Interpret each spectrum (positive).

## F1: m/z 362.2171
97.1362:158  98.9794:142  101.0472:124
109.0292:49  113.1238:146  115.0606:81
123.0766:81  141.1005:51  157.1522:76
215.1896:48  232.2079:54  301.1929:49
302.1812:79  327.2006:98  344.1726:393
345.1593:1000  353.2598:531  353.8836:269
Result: Ion formula C17H32NO7+; adduct and structure open. A better scan would help confirm this. RT 988 s.

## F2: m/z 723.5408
146.9819:120[C2H5NaO4P+]  500.4826:27  518.4938:26
540.4754:1000  664.4680:402[C36H68NNaO6P+ loss of C3H9N]  723.5441:32[C39H77N2NaO6P+ (precursor)]
Result: Tentatively the lipid SM 34:2;O2 (C39H77N2O6P, [M+Na]+). RT 992 s.

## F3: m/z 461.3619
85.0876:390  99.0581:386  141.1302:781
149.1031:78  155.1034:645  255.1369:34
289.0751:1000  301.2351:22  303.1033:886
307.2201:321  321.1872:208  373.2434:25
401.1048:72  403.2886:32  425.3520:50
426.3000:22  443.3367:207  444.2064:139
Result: Best ion formula, uncertain: C29H49O4+. A better scan would help confirm this. Much of the strong signal is not assigned to this ion. RT 1000 s.

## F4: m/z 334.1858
95.0849:250[C7H11+]  97.0643:632[C6H9O+]  99.0441:602[C5H7O2+]
101.0594:491[C5H9O2+]  109.0645:260[C7H9O+]  109.1018:193[C8H13+]
113.0598:490[C6H9O2+]  115.0756:425[C6H11O2+]  123.0802:402[C8H11O+]
131.0699:406[C6H11O3+]  137.0967:159[C9H13O+]  163.1473:182[C12H19+]
169.0866:417[C9H13O3+]  171.0981:183  215.1281:1000[C11H19O4+]
241.2677:185  316.1898:349  316.2300:228
Result: Best ion formula, uncertain: C15H28NO7+. The call may need more than this one scan. RT 1003 s.

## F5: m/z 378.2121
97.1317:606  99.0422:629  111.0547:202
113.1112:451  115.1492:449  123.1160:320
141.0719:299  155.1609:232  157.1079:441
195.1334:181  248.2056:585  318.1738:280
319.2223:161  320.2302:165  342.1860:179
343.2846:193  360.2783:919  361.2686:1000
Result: Fragments with one fitting formula: 157.1079 C6H13N4O+, 111.0547 C5H7N2O+. Formula: undetermined. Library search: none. RT 1014 s.

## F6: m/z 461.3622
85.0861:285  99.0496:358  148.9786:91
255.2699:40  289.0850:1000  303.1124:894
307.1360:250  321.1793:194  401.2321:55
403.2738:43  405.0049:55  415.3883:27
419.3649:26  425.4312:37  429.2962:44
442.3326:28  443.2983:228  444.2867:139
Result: Best ion formula, uncertain: C29H49O4+. A better scan would help confirm this. Much of the strong signal is not assigned to this ion. RT 1015 s.

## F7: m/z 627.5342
91.0539:183[C7H7+]  93.0696:109[C7H9+]  95.0853:290[C7H11+]
97.1009:94[C7H13+]  105.0697:157[C8H9+]  107.0854:74[C8H11+]
109.1011:185[C8H13+]  117.0699:72[C9H9+]  119.0854:216[C9H11+]
121.1012:96[C9H13+]  123.1168:101[C9H15+]  131.0856:84[C10H11+]
133.1012:169[C10H13+]  147.1169:82[C11H15+]  203.1794:213[C15H23+]
341.3051:1000[C21H41O3+]  395.3156:108[C24H43O4+]  627.5345:372[C41H71O4+ (precursor)]
Result: Best ion formula, uncertain: C41H71O4+. RT 1016 s.

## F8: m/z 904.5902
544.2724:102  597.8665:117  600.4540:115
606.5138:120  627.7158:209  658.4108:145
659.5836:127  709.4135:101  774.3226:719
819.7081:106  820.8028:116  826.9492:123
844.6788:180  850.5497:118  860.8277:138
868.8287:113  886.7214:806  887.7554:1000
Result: Best ion formula, uncertain: C47H87NO13P+. Much of the strong signal is not assigned to this ion. RT 1019 s.

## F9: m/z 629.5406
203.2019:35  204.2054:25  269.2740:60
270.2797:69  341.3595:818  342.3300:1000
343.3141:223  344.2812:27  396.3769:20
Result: Best ion formula, uncertain: C41H71O4+. The selected precursor is its M+2 isotope peak. RT 1022 s.

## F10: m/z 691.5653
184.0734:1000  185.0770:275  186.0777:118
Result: Reads as inorganic or metal-containing ion. A better scan would help confirm this. RT 1029 s.

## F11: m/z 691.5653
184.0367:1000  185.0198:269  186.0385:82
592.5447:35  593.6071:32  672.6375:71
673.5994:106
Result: Reads as inorganic or metal-containing ion. A better scan would help confirm this. RT 1029 s.

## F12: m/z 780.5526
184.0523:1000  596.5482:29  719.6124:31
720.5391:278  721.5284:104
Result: Probably PC 36:5, C44H78NO8P, as [M+H]+. RT 1036 s.

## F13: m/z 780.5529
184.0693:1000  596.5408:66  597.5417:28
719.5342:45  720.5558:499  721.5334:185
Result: Best ion formula, uncertain: C44H79NO8P+. RT 1053 s.

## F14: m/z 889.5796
146.9818:401  184.0733:95  224.0708:29
235.8895:27  289.2517:80[C20H33O+]  341.3053:67[C21H41O3+]
345.2787:77[C23H37O2+]  375.1588:25  481.7942:29
548.1478:23  599.5043:265[C39H67O4+]  621.4853:1000[C34H70O7P+]
629.5497:85[C41H73O4+]  672.6818:29  724.8800:30
729.5378:31  745.4781:443  804.5512:287[C43H81O11P+•]
Result: Probably PI 38:3, C47H85O13P, as [M+H]+. A better scan would help confirm this. RT 1070 s.

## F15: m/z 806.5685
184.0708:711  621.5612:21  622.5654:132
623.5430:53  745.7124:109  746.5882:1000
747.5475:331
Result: Best ion formula, uncertain: C46H81NO8P+. A better scan would help confirm this. RT 1075 s.

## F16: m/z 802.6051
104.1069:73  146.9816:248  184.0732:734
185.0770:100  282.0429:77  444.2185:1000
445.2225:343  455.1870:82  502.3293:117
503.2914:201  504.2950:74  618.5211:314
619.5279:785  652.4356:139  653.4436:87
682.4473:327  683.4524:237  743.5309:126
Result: Neutral losses: C3H9N to 743.5309. Fragments with one fitting formula: 104.1069 C5H14NO+. Formula: undetermined. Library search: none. RT 1078 s.

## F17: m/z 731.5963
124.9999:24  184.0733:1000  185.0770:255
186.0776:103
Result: Tentatively the lipid SM 36:2;O2 (C41H81N2O6P, [M+H]+). The selected precursor is its M+2 isotope peak. RT 1119 s.

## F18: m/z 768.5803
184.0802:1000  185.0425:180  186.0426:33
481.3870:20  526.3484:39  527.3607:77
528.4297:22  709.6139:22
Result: Best ion formula, uncertain: C44H81NO7P+. The selected precursor is its M+2 isotope peak. RT 1182 s.

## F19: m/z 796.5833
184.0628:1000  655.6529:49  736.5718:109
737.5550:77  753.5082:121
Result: Best ion formula, uncertain: C45H83NO8P+. A better scan would help confirm this. Much of the strong signal is not assigned to this ion. RT 1192 s.

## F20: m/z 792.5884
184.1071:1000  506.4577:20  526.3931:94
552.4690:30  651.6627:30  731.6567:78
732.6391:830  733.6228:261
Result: Best ion formula, uncertain: C46H83NO7P+. Much of the strong signal is not assigned to this ion. RT 1197 s.

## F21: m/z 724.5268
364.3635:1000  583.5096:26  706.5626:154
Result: Best ion formula, uncertain: C41H75NO7P+. Much of the strong signal is not assigned to this ion. RT 1211 s.

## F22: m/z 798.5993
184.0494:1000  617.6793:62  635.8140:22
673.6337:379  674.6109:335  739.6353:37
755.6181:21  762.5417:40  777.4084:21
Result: Ion formula C45H85NO8P+; adduct and structure open. Likely class: Glycerophospholipids. A better scan would help confirm this. RT 1215 s.

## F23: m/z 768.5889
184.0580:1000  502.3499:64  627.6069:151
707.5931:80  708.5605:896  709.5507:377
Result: Best ion formula, uncertain: C44H83NO7P+. A better scan would help confirm this. RT 1217 s.

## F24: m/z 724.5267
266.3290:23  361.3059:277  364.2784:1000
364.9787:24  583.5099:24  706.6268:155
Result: Best ion formula, uncertain: C41H75NO7P+. A better scan would help confirm this. RT 1219 s.

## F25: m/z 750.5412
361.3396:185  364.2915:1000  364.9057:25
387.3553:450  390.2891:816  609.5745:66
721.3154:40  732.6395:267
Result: Best ion formula, uncertain: C43H77NO7P+. A better scan would help confirm this. RT 1219 s.

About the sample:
Sample origin: Homo sapiens
MS platform: LTQ Velos ETD
Method: LC-MS/MS lipidomics positive mode
Material: blood plasma
Clinical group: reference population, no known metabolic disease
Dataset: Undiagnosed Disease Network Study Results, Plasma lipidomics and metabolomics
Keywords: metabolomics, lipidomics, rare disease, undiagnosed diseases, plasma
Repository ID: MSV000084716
